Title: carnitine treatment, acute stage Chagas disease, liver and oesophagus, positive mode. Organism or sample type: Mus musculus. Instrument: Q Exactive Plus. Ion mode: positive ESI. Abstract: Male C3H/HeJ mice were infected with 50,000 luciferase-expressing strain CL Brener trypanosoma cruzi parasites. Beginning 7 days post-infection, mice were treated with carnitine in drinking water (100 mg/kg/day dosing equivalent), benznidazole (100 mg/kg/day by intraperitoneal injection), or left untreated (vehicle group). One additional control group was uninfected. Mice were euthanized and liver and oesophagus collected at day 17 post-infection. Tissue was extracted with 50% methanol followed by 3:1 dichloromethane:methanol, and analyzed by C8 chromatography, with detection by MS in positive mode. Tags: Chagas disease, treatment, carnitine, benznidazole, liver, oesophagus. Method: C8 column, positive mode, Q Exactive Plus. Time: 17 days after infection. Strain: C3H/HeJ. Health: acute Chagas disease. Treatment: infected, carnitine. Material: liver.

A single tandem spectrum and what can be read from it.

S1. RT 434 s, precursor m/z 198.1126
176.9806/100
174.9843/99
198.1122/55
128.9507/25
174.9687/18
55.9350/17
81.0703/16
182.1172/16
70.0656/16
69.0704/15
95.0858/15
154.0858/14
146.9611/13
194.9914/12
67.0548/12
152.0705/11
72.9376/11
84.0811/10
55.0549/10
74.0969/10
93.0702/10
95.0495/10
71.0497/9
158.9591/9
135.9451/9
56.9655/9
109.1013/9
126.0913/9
Ion formula probably C10H16NO3+. Another ion of the same compound would help confirm this. Much of the strong signal is not assigned to this ion.
